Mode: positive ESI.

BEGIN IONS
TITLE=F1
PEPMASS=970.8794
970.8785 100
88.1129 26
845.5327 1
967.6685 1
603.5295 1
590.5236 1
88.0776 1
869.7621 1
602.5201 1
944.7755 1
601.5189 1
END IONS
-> Ion formula probably C62H116NO6+. Estimated probability 0.81. Retention time: 10.5 min.

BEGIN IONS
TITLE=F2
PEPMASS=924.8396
625.5183 100 C41H69O4+
651.5345 84
603.5342 84 C39H71O4+
907.7744 79
577.5183 68 C37H69O4+
575.5029 35 C37H67O4+
627.5339 34 C41H71O4+
601.5187 25 C39H69O4+
313.2533 17 C22H33O+
339.2891 14 C21H39O3+
287.2365 8 C20H31O+
889.7638 7
269.2256 5 C20H29+
623.5013 5
315.2675 5 C22H35O+
203.1786 5 C15H23+
295.2415 5 C22H31+
921.8236 5
265.2519 4 C18H33O+
653.5491 3
201.1630 3
629.5490 3
337.2731 3
599.5023 3
369.2787 3
215.1788 3
297.2569 2
121.1010 2
END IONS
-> Ion formula probably C60H110NO5+. Another ion of the same compound would help confirm this. Estimated probability 0.80. Retention time: 10.3 min.

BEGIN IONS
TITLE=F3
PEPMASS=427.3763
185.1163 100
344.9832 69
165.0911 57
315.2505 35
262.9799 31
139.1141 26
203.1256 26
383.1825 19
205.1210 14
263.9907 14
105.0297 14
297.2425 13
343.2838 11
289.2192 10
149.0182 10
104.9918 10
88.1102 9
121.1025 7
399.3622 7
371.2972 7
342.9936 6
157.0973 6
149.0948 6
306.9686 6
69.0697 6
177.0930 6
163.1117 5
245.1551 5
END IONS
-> Ion formula probably C26H51O4+. Retention time: 11.8 min.

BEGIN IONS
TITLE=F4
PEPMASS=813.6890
813.6862 100 C47H94N2O6P+ precursor
184.0730 35 C5H15NO4P+
185.0764 2
795.6768 1
END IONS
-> Probably SM 42:2;O2, C47H93N2O6P, as [M+H]+. Estimated probability 0.85. Retention time: 12.3 min.

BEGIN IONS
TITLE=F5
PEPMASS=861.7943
861.7879 100 C55H105O6+ precursor
579.5333 22 C37H71O4+
605.5492 20 C39H73O4+
577.5173 18 C37H69O4+
857.7491 4
843.7796 1 C55H103O5+
564.5401 1
265.2513 1 C18H33O+
341.3040 1
588.5450 1
313.2715 1
562.5275 1
551.5037 1
573.4891 1
END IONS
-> Ion formula probably C55H105O6+. Retention time: 10.8 min.

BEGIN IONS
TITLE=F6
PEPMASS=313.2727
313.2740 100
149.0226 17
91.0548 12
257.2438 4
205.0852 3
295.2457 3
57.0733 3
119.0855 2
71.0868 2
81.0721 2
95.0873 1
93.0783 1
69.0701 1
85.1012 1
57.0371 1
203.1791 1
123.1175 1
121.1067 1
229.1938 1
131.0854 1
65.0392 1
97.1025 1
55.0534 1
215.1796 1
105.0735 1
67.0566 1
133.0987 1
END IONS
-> The ion is C19H37O3+. Retention time: 10.4 min.

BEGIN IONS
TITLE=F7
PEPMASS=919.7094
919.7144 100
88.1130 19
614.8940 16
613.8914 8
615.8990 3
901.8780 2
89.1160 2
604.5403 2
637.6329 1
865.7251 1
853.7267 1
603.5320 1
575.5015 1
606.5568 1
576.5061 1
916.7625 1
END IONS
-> Ion formula probably C57H100KO6+. Another ion of the same compound would help confirm this. Retention time: 10.3 min.

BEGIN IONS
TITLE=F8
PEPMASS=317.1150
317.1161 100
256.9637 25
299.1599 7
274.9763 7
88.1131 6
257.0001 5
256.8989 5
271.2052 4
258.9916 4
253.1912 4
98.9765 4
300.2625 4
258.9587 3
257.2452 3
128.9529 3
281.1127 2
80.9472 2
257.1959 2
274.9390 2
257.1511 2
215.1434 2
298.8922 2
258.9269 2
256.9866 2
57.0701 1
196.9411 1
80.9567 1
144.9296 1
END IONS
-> By mass alone: 88.1131 C5H14N+, 57.0701 C4H9+. No formula scored well. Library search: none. Retention time: 11.8 min.

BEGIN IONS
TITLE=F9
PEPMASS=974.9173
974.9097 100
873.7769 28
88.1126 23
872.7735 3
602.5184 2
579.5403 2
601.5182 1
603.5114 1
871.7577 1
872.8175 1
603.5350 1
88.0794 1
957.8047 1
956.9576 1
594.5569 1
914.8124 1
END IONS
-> Ion formula probably C62H120NO6+. This scan alone may not settle the call. Retention time: 10.9 min.

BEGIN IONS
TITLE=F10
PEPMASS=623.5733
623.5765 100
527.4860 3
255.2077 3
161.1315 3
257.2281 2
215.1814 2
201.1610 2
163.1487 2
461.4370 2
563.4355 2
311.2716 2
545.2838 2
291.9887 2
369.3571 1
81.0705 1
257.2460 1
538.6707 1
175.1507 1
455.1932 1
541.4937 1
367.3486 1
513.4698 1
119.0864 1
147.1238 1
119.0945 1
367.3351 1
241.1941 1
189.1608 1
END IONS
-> Tentative formulas, best first: C38H75N2O4+ 0.70. If C38H75N2O4+: fragment formulas: 541.4937 C32H65N2O4+, 527.4860 C36H63O2+, 513.4698 C35H61O2+, 461.4370 C31H57O2+, 257.2460 C16H33O2+, 257.2281 C19H29+, 255.2077 C14H27N2O2+, 241.1941 C18H25+, 201.1610 C10H21N2O2+, 189.1608 C9H21N2O2+, 163.1487 C12H19+, 161.1315 C12H17+, 119.0864 C9H11+, 81.0705 C6H9+. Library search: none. Retention time: 11.6 min.

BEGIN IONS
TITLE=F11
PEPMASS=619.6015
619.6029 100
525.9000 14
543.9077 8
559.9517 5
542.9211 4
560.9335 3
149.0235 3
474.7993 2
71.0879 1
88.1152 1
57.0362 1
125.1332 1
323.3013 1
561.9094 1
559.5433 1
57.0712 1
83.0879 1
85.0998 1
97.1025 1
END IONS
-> Likely inorganic or metal-containing ion. Estimated probability 0.80. Retention time: 11.5 min.

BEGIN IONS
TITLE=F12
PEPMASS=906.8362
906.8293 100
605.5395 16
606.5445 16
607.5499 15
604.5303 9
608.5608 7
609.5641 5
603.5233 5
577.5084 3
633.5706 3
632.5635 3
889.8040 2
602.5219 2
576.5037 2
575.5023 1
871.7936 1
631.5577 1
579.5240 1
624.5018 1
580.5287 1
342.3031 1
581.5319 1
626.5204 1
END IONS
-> Ion formula probably C57H110NO6+. What was isolated is the M+2 isotope of that ion. Estimated probability 0.54. Retention time: 10.7 min.

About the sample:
Run type: pooled QC
Data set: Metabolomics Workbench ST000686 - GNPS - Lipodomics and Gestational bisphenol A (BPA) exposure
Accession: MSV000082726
